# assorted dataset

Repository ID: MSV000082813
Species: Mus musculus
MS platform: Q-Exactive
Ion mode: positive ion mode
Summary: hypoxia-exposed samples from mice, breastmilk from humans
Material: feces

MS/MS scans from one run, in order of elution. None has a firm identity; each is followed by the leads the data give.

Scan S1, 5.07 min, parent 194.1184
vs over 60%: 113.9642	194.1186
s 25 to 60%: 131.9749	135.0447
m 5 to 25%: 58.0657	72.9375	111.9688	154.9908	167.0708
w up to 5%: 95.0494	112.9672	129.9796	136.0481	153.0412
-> Ion formula probably C11H16NO2+. Much of the strong signal is not assigned to this ion.

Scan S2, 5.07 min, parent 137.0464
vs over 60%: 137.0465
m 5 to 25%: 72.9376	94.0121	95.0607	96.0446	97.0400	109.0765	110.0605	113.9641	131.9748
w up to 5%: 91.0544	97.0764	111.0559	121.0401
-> Ion formula probably C5H5N4O+. This scan alone may not settle the call.

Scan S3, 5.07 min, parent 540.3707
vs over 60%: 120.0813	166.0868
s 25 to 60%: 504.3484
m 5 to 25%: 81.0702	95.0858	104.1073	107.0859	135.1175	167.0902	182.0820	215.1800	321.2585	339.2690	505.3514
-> Likely Phe-DCA, CC(CCC(=O)NC(Cc1ccccc1)C(=O)O)C1CCC2C3CCC4CC(O)CCC4(C)C3CC(O)C12C (C33H49NO5, [M+H]+).
Possible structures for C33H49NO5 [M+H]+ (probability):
71% Phe-DCA, CC(CCC(=O)NC(Cc1ccccc1)C(=O)O)C1CCC2C3CCC4CC(O)CCC4(C)C3CC(O)C12C
4% Phenylalanine conjugated chenodeoxycholic acid, CC(CCC(=O)NC(Cc1ccccc1)C(=O)O)C1CCC2C3C(O)CC4CC(O)CCC4(C)C3CCC12C
25% other
Annotated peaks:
504.3484 C33H46NO3+ loss of 2 H2O
339.2690 C24H35O+
321.2585 C24H33+
215.1800 C16H23+
182.0820 C9H12NO3+
166.0868 C9H12NO2+ (*NC(Cc1ccccc1)C(=O)O)
135.1175 C10H15+
120.0813 C8H10N+ phenylalanine immonium
107.0859 C8H11+
104.1073 C5H14NO+
95.0858 C7H11+
81.0702 C6H9+

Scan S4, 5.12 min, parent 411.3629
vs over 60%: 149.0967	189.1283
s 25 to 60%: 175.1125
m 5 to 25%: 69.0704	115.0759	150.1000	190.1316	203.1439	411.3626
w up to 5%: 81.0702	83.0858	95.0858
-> Tentatively CC(C)=CCCC(C)CCCC(C)=CCCC1(C)CCc2cc(C)c(C)c(C)c2O1 or a related isomer (C29H46O, [M+H]+).
Possible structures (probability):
9% CC(C)=CCCC(C)CCCC(C)=CCCC1(C)CCc2cc(C)c(C)c(C)c2O1 as [M+H]+
6% CC(C)=CCCC(C)CCCC(C)CCCC1(C)CCc2c(C)c(O)c(C)c(C)c2O1 as [M+H-H2O]+
3% CC(C)=CCCC(C)CCCC(C)=CCCC1(C)CCc2c(C)cc(C)c(C)c2O1 as [M+H]+ (in silico)
82% other
Annotated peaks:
411.3626 precursor
203.1439 C14H19O+
189.1283 C13H17O+
175.1125 C12H15O+
149.0967 C10H13O+
95.0858 C7H11+
83.0858 C6H11+
81.0702 C6H9+
69.0704 C5H9+

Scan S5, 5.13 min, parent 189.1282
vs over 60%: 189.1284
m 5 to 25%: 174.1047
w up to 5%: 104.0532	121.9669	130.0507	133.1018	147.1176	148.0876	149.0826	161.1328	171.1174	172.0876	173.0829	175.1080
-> Ion formula probably C13H17O+. This scan alone may not settle the call.
Possible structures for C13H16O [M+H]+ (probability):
11% 2,6,7,8-tetramethyl-2H-chromene, Cc1cc2c(c(C)c1C)OC(C)C=C2
3% 4-cyclopentylidene-2,6-dimethylcyclohexa-2,5-dien-1-one, CC1=CC(=C2CCCC2)C=C(C)C1=O
3% 2-ethenyl-4,5-di(ethylidene)-3-[(Z)-prop-1-enyl]furan, C=Cc1oc(=CC)c(=CC)c1C=CC
83% other
Annotated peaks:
189.1284 precursor
174.1047 C12H14O+•
171.1174 C13H15+ loss of H2O
161.1328 C12H17+ loss of CO
147.1176 C11H15+ loss of C2H2O
133.1018 C10H13+ loss of C3H4O

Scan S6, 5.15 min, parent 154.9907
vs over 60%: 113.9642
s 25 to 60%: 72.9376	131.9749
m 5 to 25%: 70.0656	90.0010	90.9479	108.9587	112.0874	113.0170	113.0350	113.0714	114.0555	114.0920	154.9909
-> Probably not a sample metabolite as such: iron adduct ion, FeC4H7N2O+.

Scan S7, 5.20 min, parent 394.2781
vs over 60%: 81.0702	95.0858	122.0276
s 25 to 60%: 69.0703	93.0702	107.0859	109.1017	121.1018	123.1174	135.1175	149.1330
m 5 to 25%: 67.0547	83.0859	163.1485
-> [M+H]+ of C23H39NO2S; best candidate, uncertain: S-geranylgeranyl-cysteine, CC(C)=CCCC(C)=CCCC(C)=CCCC(C)=CCSCC(N)C(=O)O.
Possible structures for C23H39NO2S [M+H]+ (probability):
59% S-geranylgeranyl-cysteine, CC(C)=CCCC(C)=CCCC(C)=CCCC(C)=CCSCC(N)C(=O)O
6% CC(C)=CCCC(C)=CCC(C=C(C)CCC=C(C)C)SCC(N)C(=O)O
5% CC(C)=CCCC(C)=CCCC(C)=CCCC(C)=CCNC(CS)C(=O)O
3% CC(C)=CCCC(C)=CCCC(C)=CCCC(C)=CCOC(=O)C(N)CS
27% other
Annotated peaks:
163.1485 C12H19+
149.1330 C11H17+
135.1175 C10H15+
123.1174 C9H15+
122.0276 C3H8NO2S+
121.1018 C9H13+
109.1017 C8H13+
107.0859 C8H11+
95.0858 C7H11+
93.0702 C7H9+
83.0859 C6H11+
81.0702 C6H9+
69.0703 C5H9+
67.0547 C5H7+

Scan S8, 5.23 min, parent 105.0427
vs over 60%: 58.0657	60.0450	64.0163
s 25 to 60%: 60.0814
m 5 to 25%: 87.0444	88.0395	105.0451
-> The ion is C4H6N2Na+. Another ion of the same compound would help confirm this.

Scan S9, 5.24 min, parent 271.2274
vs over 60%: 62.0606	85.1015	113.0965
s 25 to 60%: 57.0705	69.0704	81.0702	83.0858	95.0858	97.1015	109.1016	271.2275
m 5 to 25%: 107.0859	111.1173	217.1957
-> Likely formula C16H30O3 ([M+H]+, ion C16H31O3+). Class: Fatty Acyls.
Possible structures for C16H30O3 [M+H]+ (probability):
30% 10-keto palmitic acid, CCCCCCC(=O)CCCCCCCCC(=O)O
70% other
Annotated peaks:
271.2275 precursor
217.1957 C16H25+ loss of 3 H2O
113.0965 C7H13O+
111.1173 C8H15+
109.1016 C8H13+
107.0859 C8H11+
97.1015 C7H13+
95.0858 C7H11+
85.1015 C6H13+
83.0858 C6H11+
81.0702 C6H9+
69.0704 C5H9+
57.0705 C4H9+

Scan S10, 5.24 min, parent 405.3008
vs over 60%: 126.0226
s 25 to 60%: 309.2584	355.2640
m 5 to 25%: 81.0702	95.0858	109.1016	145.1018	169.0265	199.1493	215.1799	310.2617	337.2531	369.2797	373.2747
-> The ion is C25H41O4+.
Annotated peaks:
373.2747 C24H37O3+ loss of CH4O
369.2797 C25H37O2+ loss of 2 H2O
355.2640 C24H35O2+ loss of CH6O2
337.2531 C24H33O+ loss of CH8O3
309.2584 C23H33+ loss of C2H8O4
215.1799 C16H23+
199.1493 C15H19+
145.1018 C11H13+
109.1016 C8H13+
95.0858 C7H11+
81.0702 C6H9+

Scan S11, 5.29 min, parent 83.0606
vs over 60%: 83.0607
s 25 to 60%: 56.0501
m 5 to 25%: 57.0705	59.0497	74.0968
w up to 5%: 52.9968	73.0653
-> [M+H]+ of C4H6N2; best candidate, uncertain: Fomepizole, Cc1cn[nH]c1.

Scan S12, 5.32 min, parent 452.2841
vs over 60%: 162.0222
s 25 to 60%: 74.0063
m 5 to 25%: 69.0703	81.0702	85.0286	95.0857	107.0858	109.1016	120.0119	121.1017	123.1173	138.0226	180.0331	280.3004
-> [M+H]+ of C25H41NO4S; best candidate, uncertain: CC(=O)NC(CS(=O)CC=C(C)CCC=C(C)CCC=C(C)CCC=C(C)C)C(=O)O.
Possible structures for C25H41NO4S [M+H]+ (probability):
52% CC(=O)NC(CS(=O)CC=C(C)CCC=C(C)CCC=C(C)CCC=C(C)C)C(=O)O
48% other
Annotated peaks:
280.3004 C19H38N+
180.0331 C5H10NO4S+
162.0222 C5H8NO3S+
138.0226 C3H8NO3S+
123.1173 C9H15+
121.1017 C9H13+
120.0119 C3H6NO2S+
109.1016 C8H13+
107.0858 C8H11+
95.0857 C7H11+
85.0286 C4H5O2+
81.0702 C6H9+
74.0063 C2H4NS+
69.0703 C5H9+

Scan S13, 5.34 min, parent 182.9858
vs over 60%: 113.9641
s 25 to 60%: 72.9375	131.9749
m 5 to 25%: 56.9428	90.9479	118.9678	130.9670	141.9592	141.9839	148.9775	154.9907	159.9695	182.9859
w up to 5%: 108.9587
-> Likely inorganic or metal-containing ion.

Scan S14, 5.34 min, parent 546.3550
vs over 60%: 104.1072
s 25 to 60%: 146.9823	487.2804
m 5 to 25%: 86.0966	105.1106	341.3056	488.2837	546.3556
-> Likely formula C26H54NO7P ([M+Na]+, ion C26H54NNaO7P+).
Annotated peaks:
546.3556 precursor
487.2804 C23H45NaO7P+ loss of C3H9N
341.3056 C21H41O3+
146.9823 C2H5NaO4P+
104.1072 C5H14NO+
86.0966 C5H12N+

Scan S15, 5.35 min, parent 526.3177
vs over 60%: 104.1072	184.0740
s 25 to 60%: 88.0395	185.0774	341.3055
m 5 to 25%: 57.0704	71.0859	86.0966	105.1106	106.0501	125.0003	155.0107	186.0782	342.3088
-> A weak lead: LPS 18:0, C24H48NO9P, [M+H]+.
Annotated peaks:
341.3055 C21H41O3+
184.0740 C5H15NO4P+
155.0107 C3H8O5P+
125.0003 C2H6O4P+
106.0501 C3H8NO3+
104.1072 C5H14NO+
88.0395 C3H6NO2+
86.0966 C5H12N+
71.0859 C5H11+
57.0704 C4H9+

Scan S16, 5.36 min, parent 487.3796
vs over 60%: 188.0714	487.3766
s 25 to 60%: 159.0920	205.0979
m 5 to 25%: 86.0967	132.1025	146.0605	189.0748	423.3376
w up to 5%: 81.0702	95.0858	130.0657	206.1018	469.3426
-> Fragments with one fitting formula: 159.0920 C10H11N2+, 132.1025 C6H14NO2+, 130.0657 C9H8N+, 95.0858 C7H11+, 86.0967 C5H12N+, 81.0702 C6H9+.

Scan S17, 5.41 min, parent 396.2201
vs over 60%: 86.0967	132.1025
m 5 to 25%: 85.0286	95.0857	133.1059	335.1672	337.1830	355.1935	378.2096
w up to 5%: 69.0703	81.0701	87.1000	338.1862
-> Fragments with one fitting formula: 132.1025 C6H14NO2+, 95.0857 C7H11+, 86.0967 C5H12N+, 85.0286 C4H5O2+.

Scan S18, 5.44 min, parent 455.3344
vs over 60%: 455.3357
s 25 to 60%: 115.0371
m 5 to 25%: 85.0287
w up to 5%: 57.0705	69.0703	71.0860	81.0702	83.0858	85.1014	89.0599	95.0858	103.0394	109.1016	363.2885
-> Likely formula C24H48O6 ([M+Na]+, ion C24H48NaO6+). This scan alone may not settle the call.
Annotated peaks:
455.3357 precursor
363.2885 C21H40NaO3+ loss of C3H8O3
115.0371 C3H8NaO3+
109.1016 C8H13+
103.0394 C4H7O3+
95.0858 C7H11+
85.1014 C6H13+
85.0287 C4H5O2+
83.0858 C6H11+
81.0702 C6H9+
71.0860 C5H11+
69.0703 C5H9+
57.0705 C4H9+

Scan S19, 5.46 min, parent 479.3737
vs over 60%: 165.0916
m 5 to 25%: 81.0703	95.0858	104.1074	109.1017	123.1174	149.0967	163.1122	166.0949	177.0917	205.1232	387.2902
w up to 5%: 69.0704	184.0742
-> Tentatively CCC(O)C(O)CCC(C)(O)CCCC(C)CCCC1(C)CCc2c(C)c(O)c(C)c(C)c2O1 or a related isomer (C29H50O5, [M+H]+).
Possible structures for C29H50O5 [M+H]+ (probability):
25% Cc1c(C)c2c(c(C)c1O)CCC(C)(CCCC(C)CCCC(C)(O)CCC(O)C(C)(C)O)O2
7% CCC(O)C(O)CCC(C)(O)CCCC(C)CCCC1(C)CCc2c(C)c(O)c(C)c(C)c2O1
5% Cc1c(C)c2c(c(C)c1O)CCC(C)(CCCC(CO)CCCC(CO)CCCC(C)CO)O2
63% other
Annotated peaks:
205.1232 C13H17O2+
177.0917 C11H13O2+
165.0916 C10H13O2+
163.1122 C11H15O+
149.0967 C10H13O+
123.1174 C9H15+
109.1017 C8H13+
95.0858 C7H11+
81.0703 C6H9+
69.0704 C5H9+

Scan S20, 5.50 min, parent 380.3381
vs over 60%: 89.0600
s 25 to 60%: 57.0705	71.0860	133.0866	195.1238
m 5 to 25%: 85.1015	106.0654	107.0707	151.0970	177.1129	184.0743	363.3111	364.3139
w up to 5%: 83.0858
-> Likely 3,6,9,12-Tetraoxatetracosan-1-ol, CCCCCCCCCCCCOCCOCCOCCOCCO or a close isomer (C20H42O5, [M+NH4]+).
Possible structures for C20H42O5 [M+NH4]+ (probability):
79% 3,6,9,12-Tetraoxatetracosan-1-ol, CCCCCCCCCCCCOCCOCCOCCOCCO
5% 2-[2-[2-[2-(5-methylundecoxy)ethoxy]ethoxy]ethoxy]ethanol, CCCCCCC(C)CCCCOCCOCCOCCOCCO
16% other
Annotated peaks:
363.3111 C20H43O5+ loss of NH3
195.1238 C8H19O5+
151.0970 C6H15O4+
107.0707 C4H11O3+
85.1015 C6H13+
83.0858 C6H11+
71.0860 C5H11+
57.0705 C4H9+

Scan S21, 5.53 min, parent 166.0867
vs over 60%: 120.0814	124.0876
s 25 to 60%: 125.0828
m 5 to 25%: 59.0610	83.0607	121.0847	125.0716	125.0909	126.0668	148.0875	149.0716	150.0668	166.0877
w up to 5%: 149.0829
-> Likely Phenylalanine, NC(Cc1ccccc1)C(=O)O (C9H11NO2, [M+H]+).

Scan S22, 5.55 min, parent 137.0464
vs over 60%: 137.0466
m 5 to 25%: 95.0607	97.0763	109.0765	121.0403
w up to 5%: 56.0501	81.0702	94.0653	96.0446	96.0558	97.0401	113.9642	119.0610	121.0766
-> Ion formula probably C5H5N4O+.

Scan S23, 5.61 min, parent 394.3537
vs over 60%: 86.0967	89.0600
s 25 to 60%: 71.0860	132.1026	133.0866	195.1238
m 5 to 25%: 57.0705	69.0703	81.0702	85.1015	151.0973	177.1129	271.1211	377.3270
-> Ion formula probably C21H48NO5+.
Annotated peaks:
377.3270 C21H45O5+ loss of NH3
195.1238 C8H19O5+
151.0973 C6H15O4+
85.1015 C6H13+
81.0702 C6H9+
71.0860 C5H11+
69.0703 C5H9+
57.0705 C4H9+

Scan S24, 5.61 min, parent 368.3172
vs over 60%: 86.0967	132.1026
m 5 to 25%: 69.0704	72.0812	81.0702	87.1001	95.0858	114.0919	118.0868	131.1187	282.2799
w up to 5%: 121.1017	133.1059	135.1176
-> Probably FA 16:1 amide of leucine, C22H41NO3, as [M+H]+.
Annotated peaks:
282.2799 C18H36NO+ loss of C4H6O2
135.1176 C10H15+
132.1026 C6H14NO2+
121.1017 C9H13+
118.0868 C5H12NO2+
114.0919 C6H12NO+
95.0858 C7H11+
86.0967 C5H12N+
81.0702 C6H9+
72.0812 C4H10N+
69.0704 C5H9+

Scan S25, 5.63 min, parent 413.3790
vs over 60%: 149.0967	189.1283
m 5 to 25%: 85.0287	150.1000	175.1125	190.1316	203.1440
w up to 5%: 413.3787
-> Tentatively alpha-Tocopherol, Cc1c(C)c2c(c(C)c1O)CCC(C)(CCCC(C)CCCC(C)CCCC(C)C)O2 or a related isomer (C29H50O2, [M+H-H2O]+).
Possible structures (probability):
61% alpha-Tocopherol, Cc1c(C)c2c(c(C)c1O)CCC(C)(CCCC(C)CCCC(C)CCCC(C)C)O2 as [M+H-H2O]+
4% 2,5,7,8-tetramethyl-2-(4,8,12-trimethyltridecyl)chromene, Cc1cc(C)c2c(c1C)OC(C)(CCCC(C)CCCC(C)CCCC(C)C)C=C2 as [M+H]+ (in silico)
3% 2-hexadecyl-2,5,7,8-tetramethyl-3,4-dihydrochromen-6-ol, CCCCCCCCCCCCCCCCC1(C)CCc2c(C)c(O)c(C)c(C)c2O1 as [M+H-H2O]+
3% Cc1cc(C)c2c(c1C)OC(C)(CCCC(C)CCCC(C)CCCC(C)C)C(O)C2 as [M+H-H2O]+
3% Cc1c(C)c2c(c(C)c1O)CC(C)(CCCC(C)CCCC(C)CCCC(C)C)OC2 as [M+H-H2O]+
26% other
Annotated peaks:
413.3787 precursor
203.1440 C14H19O+
189.1283 C13H17O+
175.1125 C12H15O+
149.0967 C10H13O+

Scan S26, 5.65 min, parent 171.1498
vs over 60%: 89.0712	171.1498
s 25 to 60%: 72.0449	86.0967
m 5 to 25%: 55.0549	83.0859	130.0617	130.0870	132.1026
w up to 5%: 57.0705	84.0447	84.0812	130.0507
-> Likely formula C9H18N2O ([M+H]+, ion C9H19N2O+).
Possible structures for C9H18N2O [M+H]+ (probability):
45% 3-Cyclohexyl-1,1-dimethylurea, CN(C)C(=O)NC1CCCCC1
55% other
Annotated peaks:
171.1498 precursor
89.0712 C3H9N2O+ loss of C6H10
86.0967 C5H12N+ loss of C4H7NO
84.0812 C5H10N+ loss of C4H9NO
84.0447 C4H6NO+ loss of C5H13N
83.0859 C6H11+ loss of C3H8N2O
72.0449 C3H6NO+ loss of C6H13N
57.0705 C4H9+
55.0549 C4H7+

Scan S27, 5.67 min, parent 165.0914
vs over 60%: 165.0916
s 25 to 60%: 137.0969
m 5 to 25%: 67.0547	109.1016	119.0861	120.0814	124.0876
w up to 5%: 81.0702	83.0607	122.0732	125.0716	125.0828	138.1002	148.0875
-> Neutral losses: CO to 137.0969, CH2O2 to 119.0861. Fragments with one fitting formula: 148.0875 C8H10N3+, 137.0969 C9H13O+, 125.0716 C6H9N2O+, 124.0876 C6H10N3+, 120.0814 C8H10N+, 119.0861 C9H11+, 109.1016 C8H13+, 81.0702 C6H9+, 67.0547 C5H7+.

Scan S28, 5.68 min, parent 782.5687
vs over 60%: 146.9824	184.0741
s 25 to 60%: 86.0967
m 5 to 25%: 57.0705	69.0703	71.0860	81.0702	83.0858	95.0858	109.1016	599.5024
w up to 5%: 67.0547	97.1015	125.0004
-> Likely formula C42H82NO8P ([M+Na]+, ion C42H82NNaO8P+). Class: Glycerophospholipids.
Annotated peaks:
599.5024 C37H68NaO4+
146.9824 C2H5NaO4P+
109.1016 C8H13+
97.1015 C7H13+
95.0858 C7H11+
86.0967 C5H12N+
83.0858 C6H11+
81.0702 C6H9+
71.0860 C5H11+
69.0703 C5H9+
67.0547 C5H7+
57.0705 C4H9+

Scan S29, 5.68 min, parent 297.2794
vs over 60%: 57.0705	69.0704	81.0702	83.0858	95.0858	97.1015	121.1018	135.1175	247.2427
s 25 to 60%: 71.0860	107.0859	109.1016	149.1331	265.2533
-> A weak lead: FA 18:1 methyl ester, C19H36O2, [M+H]+.
Annotated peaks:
265.2533 C18H33O+ loss of CH4O
247.2427 C18H31+ loss of CH6O2
149.1331 C11H17+
135.1175 C10H15+
121.1018 C9H13+
109.1016 C8H13+
107.0859 C8H11+
97.1015 C7H13+
95.0858 C7H11+
83.0858 C6H11+
81.0702 C6H9+
71.0860 C5H11+
69.0704 C5H9+
57.0705 C4H9+
